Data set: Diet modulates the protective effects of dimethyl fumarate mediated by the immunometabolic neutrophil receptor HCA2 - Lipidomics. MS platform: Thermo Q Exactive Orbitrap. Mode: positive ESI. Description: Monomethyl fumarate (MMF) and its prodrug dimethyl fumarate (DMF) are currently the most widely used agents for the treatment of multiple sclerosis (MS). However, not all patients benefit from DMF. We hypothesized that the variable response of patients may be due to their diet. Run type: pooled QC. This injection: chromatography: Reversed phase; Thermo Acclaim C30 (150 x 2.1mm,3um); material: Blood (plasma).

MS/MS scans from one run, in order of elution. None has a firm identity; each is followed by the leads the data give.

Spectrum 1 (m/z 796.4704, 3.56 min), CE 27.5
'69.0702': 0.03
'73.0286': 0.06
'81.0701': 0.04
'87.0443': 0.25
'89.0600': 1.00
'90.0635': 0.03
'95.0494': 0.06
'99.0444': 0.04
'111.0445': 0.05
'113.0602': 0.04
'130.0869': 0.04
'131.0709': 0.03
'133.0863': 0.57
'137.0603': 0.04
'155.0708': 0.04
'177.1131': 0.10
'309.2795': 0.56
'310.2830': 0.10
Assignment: Low-mass fragments fit 89.0600 C4H9O2+, 87.0443 C4H7O2+, 73.0286 C3H5O2+. Possible markers: 89.0600 (polyethylene glycol unit). The spectrum may be mixed.

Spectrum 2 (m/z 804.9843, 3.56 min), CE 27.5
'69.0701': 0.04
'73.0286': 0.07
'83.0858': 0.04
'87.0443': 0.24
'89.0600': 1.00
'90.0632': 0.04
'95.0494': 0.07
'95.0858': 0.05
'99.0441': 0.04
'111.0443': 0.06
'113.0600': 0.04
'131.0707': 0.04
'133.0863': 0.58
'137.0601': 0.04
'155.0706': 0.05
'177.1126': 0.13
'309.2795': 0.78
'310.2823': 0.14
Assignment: Low-mass fragments fit 95.0858 C7H11+, 89.0600 C4H9O2+, 87.0443 C4H7O2+, 73.0286 C3H5O2+. Possible markers: 89.0600 (polyethylene glycol unit). The spectrum may be mixed.

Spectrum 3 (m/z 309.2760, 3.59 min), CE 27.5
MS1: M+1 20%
'55.0546': 0.03 (C4H7+)
'67.0546': 0.03 (C5H7+)
'69.0703': 0.06 (C5H9+)
'83.0858': 0.07 (C6H11+)
'91.9524': 0.07
'95.0858': 0.03 (C7H11+)
'97.1013': 0.04 (C7H13+)
'99.0441': 0.04 (C5H7O2+)
'121.1021': 0.03 (C9H13+)
'135.1177': 0.03 (C10H15+)
'178.0884': 0.03
'309.2794': 1.00 (C20H37O2+ (precursor))
Assignment: Ion formula C20H37O2+; adduct and structure open. (p = 0.98).
Ranked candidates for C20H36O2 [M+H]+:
- 1-oxacyclohenicos-11-en-2-one, O=C1CCCCCCCCC=CCCCCCCCCCO1: 0.12
- something else: 0.88

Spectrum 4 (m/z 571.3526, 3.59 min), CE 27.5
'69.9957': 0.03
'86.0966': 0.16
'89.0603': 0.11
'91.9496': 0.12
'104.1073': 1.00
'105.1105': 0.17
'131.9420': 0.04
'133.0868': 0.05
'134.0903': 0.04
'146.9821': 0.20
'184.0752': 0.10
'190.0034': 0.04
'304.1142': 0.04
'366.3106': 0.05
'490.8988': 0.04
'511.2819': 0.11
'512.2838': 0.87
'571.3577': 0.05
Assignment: Likely the lipid LPC 20:2 (C28H54NO7P, [M+Na]+). The selected precursor is its M+1 isotope peak. (p = 0.72) The spectrum may be mixed.

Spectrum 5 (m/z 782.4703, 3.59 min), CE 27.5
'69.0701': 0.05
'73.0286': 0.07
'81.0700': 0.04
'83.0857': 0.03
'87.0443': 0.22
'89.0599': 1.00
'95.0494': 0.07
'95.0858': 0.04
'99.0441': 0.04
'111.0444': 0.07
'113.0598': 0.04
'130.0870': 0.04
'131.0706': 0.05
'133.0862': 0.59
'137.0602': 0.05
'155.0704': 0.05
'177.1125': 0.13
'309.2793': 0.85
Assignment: Low-mass fragments fit 89.0599 C4H9O2+, 87.0443 C4H7O2+, 73.0286 C3H5O2+. Possible markers: 89.0599 (polyethylene glycol unit). The spectrum may be mixed.

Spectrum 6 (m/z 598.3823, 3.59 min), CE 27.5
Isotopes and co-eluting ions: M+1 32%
'86.0966': 0.08 (C5H12N+)
'89.0598': 0.08
'91.9525': 0.13
'92.0311': 0.03
'96.9665': 0.03
'104.1073': 0.66 (C5H14NO+)
'133.0858': 0.03
'184.0739': 1.00 (C5H15NO4P+)
'305.6939': 0.03
'309.2779': 0.04 (C20H37O2+)
'382.9613': 0.03
Assignment: Tentatively the lipid LPC 24:5 (C32H56NO7P, [M+H]+). A better scan would help confirm this. (p = 0.64)

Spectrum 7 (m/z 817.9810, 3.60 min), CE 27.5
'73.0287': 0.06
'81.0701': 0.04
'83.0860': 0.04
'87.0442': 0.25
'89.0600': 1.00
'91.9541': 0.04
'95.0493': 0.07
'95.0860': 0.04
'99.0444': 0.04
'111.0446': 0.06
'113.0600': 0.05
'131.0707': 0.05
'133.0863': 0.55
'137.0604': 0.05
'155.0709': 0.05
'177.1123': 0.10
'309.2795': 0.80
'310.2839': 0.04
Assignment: Low-mass fragments fit 89.0600 C4H9O2+, 87.0442 C4H7O2+, 73.0287 C3H5O2+. Possible markers: 89.0600 (polyethylene glycol unit). The spectrum may be mixed.

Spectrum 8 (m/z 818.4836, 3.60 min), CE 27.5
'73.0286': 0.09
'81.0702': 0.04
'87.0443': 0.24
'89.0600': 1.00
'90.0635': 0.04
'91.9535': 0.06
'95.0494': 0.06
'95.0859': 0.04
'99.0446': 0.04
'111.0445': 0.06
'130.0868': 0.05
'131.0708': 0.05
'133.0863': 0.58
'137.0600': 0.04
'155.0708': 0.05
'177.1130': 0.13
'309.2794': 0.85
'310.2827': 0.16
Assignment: Low-mass fragments fit 89.0600 C4H9O2+, 87.0443 C4H7O2+, 73.0286 C3H5O2+. Possible markers: 89.0600 (polyethylene glycol unit). The spectrum may be mixed.

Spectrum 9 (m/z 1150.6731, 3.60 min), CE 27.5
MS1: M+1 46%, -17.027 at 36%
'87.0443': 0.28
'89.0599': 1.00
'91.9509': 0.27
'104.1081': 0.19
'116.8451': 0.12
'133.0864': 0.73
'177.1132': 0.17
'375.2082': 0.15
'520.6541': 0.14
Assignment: Low-mass fragments fit 104.1081 C5H14NO+, 89.0599 C4H9O2+, 87.0443 C4H7O2+. Possible markers: 104.1081 (choline), 89.0599 (polyethylene glycol unit).

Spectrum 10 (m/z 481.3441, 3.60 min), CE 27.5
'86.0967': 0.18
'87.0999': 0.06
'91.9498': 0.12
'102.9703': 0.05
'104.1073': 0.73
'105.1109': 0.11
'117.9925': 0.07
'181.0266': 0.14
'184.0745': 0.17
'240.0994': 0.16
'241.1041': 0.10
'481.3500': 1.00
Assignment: Ion formula probably C24H51NO6P+. The selected precursor is its M+1 isotope peak. (p = 0.74)

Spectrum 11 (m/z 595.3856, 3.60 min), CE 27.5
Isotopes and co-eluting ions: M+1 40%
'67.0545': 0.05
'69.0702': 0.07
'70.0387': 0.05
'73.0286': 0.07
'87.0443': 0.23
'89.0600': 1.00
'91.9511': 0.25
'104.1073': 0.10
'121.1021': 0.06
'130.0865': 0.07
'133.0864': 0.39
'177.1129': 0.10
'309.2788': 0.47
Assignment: Low-mass fragments fit 121.1021 C9H13+, 104.1073 C5H14NO+, 89.0600 C4H9O2+, 87.0443 C4H7O2+, 73.0286 C3H5O2+, 69.0702 C5H9+. Possible markers: 89.0600 (polyethylene glycol unit).

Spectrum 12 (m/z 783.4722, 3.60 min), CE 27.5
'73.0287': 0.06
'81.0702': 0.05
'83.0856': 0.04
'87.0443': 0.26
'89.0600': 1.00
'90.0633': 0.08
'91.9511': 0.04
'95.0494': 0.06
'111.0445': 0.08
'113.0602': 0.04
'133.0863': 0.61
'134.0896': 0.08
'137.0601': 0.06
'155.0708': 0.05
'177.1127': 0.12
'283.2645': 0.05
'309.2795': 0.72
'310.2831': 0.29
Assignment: Low-mass fragments fit 89.0600 C4H9O2+, 87.0443 C4H7O2+, 73.0287 C3H5O2+. Possible markers: 89.0600 (polyethylene glycol unit). The spectrum may be mixed.

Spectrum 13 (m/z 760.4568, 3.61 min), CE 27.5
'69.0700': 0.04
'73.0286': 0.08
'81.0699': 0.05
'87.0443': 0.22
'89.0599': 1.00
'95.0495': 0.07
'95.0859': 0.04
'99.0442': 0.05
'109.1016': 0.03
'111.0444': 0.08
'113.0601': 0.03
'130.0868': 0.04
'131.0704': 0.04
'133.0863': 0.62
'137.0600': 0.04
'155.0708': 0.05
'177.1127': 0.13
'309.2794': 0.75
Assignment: Low-mass fragments fit 89.0599 C4H9O2+, 87.0443 C4H7O2+, 73.0286 C3H5O2+. Possible markers: 89.0599 (polyethylene glycol unit). The spectrum may be mixed.

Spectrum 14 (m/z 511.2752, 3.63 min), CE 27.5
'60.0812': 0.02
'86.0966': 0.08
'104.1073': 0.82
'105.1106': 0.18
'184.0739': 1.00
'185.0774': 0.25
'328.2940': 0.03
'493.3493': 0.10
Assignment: Low-mass fragments fit 104.1073 C5H14NO+, 86.0966 C5H12N+. Possible markers: 104.1073 (choline). The spectrum may be mixed.

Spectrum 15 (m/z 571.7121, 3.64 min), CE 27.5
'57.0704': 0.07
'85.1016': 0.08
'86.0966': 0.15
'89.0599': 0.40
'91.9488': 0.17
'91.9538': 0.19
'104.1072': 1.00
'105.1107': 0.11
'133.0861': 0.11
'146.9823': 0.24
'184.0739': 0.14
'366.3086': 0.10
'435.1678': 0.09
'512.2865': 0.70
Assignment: Low-mass fragments fit 104.1072 C5H14NO+, 89.0599 C4H9O2+, 86.0966 C5H12N+, 85.1016 C6H13+, 57.0704 C4H9+. Possible markers: 104.1072 (choline), 89.0599 (polyethylene glycol unit). The spectrum may be mixed.

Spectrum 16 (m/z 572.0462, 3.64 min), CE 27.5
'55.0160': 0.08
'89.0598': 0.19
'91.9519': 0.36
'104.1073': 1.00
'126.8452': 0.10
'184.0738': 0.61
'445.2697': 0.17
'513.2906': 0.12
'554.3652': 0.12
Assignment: Low-mass fragments fit 104.1073 C5H14NO+, 89.0598 C4H9O2+. Possible markers: 104.1073 (choline), 89.0598 (polyethylene glycol unit). The spectrum may be mixed.

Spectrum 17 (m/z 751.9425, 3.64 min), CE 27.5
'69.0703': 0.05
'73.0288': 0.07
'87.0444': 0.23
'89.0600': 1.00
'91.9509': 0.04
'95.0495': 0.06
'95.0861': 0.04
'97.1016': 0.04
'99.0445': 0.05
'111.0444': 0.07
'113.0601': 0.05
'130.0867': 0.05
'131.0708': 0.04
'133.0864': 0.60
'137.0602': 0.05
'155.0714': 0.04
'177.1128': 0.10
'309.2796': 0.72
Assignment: Low-mass fragments fit 89.0600 C4H9O2+, 87.0444 C4H7O2+, 73.0288 C3H5O2+. Possible markers: 89.0600 (polyethylene glycol unit). The spectrum may be mixed.

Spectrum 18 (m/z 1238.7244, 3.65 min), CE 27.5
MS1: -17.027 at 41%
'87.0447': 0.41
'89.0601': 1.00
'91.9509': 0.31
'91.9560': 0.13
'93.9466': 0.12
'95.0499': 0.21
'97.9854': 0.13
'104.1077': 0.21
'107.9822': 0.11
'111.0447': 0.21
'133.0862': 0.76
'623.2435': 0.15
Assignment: Low-mass fragments fit 104.1077 C5H14NO+, 89.0601 C4H9O2+, 87.0447 C4H7O2+. Possible markers: 104.1077 (choline), 89.0601 (polyethylene glycol unit).

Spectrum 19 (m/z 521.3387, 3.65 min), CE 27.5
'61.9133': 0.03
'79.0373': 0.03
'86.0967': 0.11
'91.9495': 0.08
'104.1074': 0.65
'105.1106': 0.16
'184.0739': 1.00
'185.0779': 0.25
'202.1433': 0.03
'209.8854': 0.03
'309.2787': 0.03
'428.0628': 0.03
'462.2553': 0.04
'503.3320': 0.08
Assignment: Low-mass fragments fit 104.1074 C5H14NO+, 86.0967 C5H12N+. Possible markers: 104.1074 (choline).

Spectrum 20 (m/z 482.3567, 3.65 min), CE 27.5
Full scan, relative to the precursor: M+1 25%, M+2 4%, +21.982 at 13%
'86.0967': 0.06 (C5H12N+)
'104.1074': 1.00 (C5H14NO+)
'125.0003': 0.03
'184.0739': 0.13 (C5H15NO4P+)
'482.3619': 0.14 (C24H53NO6P+ (precursor))
Assignment: Tentatively the lipid LPC O-16:0 (C24H52NO6P, [M+H]+). Another ion of the same compound would help confirm this. (p = 0.63)

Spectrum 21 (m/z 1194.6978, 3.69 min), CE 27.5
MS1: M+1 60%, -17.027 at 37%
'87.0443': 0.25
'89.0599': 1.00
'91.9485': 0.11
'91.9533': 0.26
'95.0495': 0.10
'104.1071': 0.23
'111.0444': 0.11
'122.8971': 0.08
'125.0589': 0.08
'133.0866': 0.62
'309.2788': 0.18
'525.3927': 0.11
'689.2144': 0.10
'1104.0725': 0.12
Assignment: Low-mass fragments fit 104.1071 C5H14NO+, 89.0599 C4H9O2+, 87.0443 C4H7O2+. Possible markers: 104.1071 (choline), 89.0599 (polyethylene glycol unit).

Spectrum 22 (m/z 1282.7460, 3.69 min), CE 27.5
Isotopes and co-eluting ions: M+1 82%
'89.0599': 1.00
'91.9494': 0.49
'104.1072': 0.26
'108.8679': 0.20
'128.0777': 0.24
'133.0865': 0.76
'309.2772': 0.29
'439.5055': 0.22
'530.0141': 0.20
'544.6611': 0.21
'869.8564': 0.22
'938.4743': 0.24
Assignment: Low-mass fragments fit 104.1072 C5H14NO+, 89.0599 C4H9O2+. Possible markers: 104.1072 (choline), 89.0599 (polyethylene glycol unit).

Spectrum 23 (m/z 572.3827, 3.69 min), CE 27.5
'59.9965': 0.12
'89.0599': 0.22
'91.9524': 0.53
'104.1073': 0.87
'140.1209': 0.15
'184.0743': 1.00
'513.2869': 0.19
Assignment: Low-mass fragments fit 104.1073 C5H14NO+, 89.0599 C4H9O2+. Possible markers: 104.1073 (choline), 89.0599 (polyethylene glycol unit). The spectrum may be mixed.

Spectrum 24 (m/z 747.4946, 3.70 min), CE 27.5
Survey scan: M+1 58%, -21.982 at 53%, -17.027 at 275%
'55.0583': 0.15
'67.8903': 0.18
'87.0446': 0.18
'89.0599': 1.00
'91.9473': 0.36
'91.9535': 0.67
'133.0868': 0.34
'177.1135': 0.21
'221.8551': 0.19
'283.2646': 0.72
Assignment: Low-mass fragments fit 89.0599 C4H9O2+, 87.0446 C4H7O2+. Possible markers: 89.0599 (polyethylene glycol unit).

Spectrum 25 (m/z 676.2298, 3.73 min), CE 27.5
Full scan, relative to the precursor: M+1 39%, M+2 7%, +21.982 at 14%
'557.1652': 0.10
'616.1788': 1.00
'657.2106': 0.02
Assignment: Tentative formulas, best first: C36H39NO10P+, score 0.23.
